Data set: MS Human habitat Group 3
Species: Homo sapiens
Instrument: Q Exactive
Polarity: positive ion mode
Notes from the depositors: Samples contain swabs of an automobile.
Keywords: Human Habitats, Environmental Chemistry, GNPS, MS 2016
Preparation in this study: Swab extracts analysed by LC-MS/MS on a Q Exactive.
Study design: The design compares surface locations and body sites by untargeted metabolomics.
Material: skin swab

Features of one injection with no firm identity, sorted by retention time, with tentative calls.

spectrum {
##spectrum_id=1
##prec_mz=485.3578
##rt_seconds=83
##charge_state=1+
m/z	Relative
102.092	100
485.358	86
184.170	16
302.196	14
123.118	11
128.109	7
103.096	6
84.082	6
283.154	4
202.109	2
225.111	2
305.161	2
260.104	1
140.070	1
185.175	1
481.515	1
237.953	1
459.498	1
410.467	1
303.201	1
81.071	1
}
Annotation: C26H49N2O6+; most likely C26H48N2O6 as [M+H]+. No structure assigned. This scan alone may not settle the call.
Peak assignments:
  102.092 C5H12NO+
  184.170 C11H22NO+
  302.196 C15H28NO5+
  485.358 C26H49N2O6+ (precursor)
Possible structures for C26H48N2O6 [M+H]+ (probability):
  CC1(C)CC(OC(=O)CCC(=O)OC2CC(C)(C)N(CCO)C(C)(C)C2)CC(C)(C)N1CCO, p=0.44
  CCON1C(C)(C)CC(OC(=O)CCC(=O)OC2CC(C)(C)N(OCC)C(C)(C)C2)CC1(C)C, p=0.05
  something else, p=0.51

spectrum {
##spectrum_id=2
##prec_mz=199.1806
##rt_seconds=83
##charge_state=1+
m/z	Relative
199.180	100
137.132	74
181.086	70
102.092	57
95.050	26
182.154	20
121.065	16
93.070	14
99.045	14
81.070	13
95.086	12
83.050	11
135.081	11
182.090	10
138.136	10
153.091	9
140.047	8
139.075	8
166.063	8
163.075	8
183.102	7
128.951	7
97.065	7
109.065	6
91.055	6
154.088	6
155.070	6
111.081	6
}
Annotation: C11H23N2O+; most likely C11H19NO as [M+NH4]+. No structure assigned.
Peak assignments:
  81.070 C6H9+
  83.050 C5H7O+
  91.055 C7H7+
  93.070 C7H9+
  95.050 C6H7O+
  95.086 C7H11+
  97.065 C6H9O+
  102.092 C5H12NO+ (loss of C6H11N)
  109.065 C7H9O+ (loss of C4H14N2)
  111.081 C7H11O+ (loss of C4H12N2)
  137.132 C10H17+ (loss of CH6N2O)
  182.154 C11H20NO+ (loss of NH3)
  199.180 C11H23N2O+ (precursor)

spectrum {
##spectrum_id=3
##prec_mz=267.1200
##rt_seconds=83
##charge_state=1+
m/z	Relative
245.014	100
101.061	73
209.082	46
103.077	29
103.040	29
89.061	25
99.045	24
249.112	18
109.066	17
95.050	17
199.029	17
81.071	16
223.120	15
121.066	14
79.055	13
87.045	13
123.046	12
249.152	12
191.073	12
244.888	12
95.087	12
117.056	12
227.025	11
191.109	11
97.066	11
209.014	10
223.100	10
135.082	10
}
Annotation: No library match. No formula scored well.

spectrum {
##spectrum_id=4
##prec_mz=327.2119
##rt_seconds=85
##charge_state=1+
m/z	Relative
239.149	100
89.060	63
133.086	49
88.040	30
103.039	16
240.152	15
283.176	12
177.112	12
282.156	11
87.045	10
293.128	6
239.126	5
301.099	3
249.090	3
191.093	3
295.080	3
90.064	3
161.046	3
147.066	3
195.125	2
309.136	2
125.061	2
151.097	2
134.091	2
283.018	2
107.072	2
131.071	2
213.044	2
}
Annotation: C13H31N2O7+; most likely C13H27NO7 as [M+NH4]+. No structure assigned.
Peak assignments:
  88.040 C3H6NO2+
  89.060 C4H9O2+
  103.039 C4H7O3+
  177.112 C8H17O4+
  239.149 C10H23O6+ (loss of C3H8N2O)
  282.156 C11H24NO7+ (loss of C2H7N)
  283.176 C12H27O7+ (loss of CH4N2)

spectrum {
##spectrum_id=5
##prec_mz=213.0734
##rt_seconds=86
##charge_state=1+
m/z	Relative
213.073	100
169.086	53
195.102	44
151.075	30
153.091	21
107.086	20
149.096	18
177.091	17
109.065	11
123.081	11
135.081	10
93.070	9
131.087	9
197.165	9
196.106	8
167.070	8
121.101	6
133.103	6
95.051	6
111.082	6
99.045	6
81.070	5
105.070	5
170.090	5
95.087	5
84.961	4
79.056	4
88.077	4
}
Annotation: Tentative composition C8H14NaO5+. Another ion of the same compound would help confirm this.

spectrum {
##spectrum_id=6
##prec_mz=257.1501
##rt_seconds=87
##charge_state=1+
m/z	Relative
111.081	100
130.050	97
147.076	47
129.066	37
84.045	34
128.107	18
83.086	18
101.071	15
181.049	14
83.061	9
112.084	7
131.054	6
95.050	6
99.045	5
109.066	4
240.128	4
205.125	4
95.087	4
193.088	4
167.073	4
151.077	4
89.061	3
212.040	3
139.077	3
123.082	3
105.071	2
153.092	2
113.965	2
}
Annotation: Tentative composition C12H21N2O4+.
Peak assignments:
  83.061 C4H7N2+
  83.086 C6H11+
  84.045 C4H6NO+
  95.050 C6H7O+
  101.071 C4H9N2O+
  111.081 C7H11O+
  128.107 C7H14NO+
  129.066 C5H9N2O2+
  130.050 C5H8NO3+
  147.076 C5H11N2O3+

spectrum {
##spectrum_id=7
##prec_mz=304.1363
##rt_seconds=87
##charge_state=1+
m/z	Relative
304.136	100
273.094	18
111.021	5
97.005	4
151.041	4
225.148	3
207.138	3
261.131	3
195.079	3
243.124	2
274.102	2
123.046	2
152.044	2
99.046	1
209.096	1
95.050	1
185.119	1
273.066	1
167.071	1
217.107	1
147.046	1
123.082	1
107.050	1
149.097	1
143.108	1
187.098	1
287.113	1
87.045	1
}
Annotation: [M+Na]+ of C11H23NO7; best candidate, uncertain: NC(=O)OCCOCCOCCOCCOCCO. Another ion of the same compound would help confirm this.
Peak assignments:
  167.071 C9H11O3+
  217.107 C10H17O5+ (loss of CH6NNaO2)
  261.131 C10H22NaO6+ (loss of HNCO)
  273.094 C10H18NaO7+ (loss of CH5N)
  304.136 C11H23NNaO7+ (precursor)

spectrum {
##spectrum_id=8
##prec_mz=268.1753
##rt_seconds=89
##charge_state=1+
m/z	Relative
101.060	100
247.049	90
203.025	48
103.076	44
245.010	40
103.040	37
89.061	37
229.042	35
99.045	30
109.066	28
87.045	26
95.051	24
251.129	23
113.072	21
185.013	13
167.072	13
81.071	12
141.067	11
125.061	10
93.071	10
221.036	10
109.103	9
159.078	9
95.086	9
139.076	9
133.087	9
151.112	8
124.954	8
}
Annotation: Tentative composition C11H26NO6+. This scan alone may not settle the call.
